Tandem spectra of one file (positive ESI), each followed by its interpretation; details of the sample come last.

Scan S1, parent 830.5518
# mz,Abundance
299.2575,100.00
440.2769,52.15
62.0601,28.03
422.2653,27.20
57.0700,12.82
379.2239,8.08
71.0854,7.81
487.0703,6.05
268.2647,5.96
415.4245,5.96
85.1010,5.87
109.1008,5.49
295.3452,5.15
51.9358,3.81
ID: By mass alone: 109.1008 C8H13+, 85.1010 C6H13+, 71.0854 C5H11+, 62.0601 C2H8NO+, 57.0700 C4H9+. Eluted at 404 s.

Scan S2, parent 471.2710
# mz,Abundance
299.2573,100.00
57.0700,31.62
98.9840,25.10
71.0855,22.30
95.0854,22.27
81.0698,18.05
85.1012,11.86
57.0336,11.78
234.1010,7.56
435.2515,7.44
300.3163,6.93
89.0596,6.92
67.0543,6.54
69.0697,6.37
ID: Likely the lipid LPG 15:0 (C21H43O9P, [M+H]+). Eluted at 516 s.
Peaks: m/z 57.0336 C3H5O+; m/z 57.0700 C4H9+; m/z 67.0543 C5H7+; m/z 69.0697 C5H9+; m/z 71.0855 C5H11+; m/z 81.0698 C6H9+; m/z 85.1012 C6H13+; m/z 89.0596 C4H9O2+; m/z 95.0854 C7H11+; m/z 98.9840 H4O4P+; m/z 299.2573 C18H35O3+; m/z 435.2515 C21H40O7P+ (2 H2O lost)

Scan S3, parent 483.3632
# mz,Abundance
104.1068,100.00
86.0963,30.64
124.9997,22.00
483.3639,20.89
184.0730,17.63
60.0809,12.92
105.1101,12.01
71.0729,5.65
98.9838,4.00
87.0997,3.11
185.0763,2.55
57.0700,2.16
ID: Tentatively the lipid LPC O-16:0 (C24H52NO6P, [M+H]+). The selected precursor is its M+1 isotope peak. Eluted at 444 s.

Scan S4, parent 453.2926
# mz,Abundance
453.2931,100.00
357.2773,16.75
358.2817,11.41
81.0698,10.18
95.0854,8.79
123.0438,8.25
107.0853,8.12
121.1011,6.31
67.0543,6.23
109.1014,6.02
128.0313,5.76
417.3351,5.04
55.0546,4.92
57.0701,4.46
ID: Ion C22H42N2NaO6+, likely [M+Na]+ of C22H42N2O6; structure open. Likely class: Carboxylic acids and derivatives. Another ion of the same compound would help confirm this. Eluted at 433 s.
Peaks: m/z 55.0546 C4H7+; m/z 57.0701 C4H9+; m/z 67.0543 C5H7+; m/z 81.0698 C6H9+; m/z 95.0854 C7H11+; m/z 107.0853 C8H11+; m/z 109.1014 C8H13+; m/z 121.1011 C9H13+; m/z 123.0438 C7H7O2+; m/z 128.0313 C3H7NNaO3+; m/z 453.2931 C22H42N2NaO6+ (precursor)

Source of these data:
Source: Mus musculus
Mass spectrometer: Q Exactive
Preparation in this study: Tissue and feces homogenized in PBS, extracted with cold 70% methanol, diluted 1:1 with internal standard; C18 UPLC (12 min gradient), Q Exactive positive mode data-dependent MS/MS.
Material: feces
Genotype: heterozygous Baat knockout
Extract: 70% methanol
Project: BAAT knockout mouse metabolome
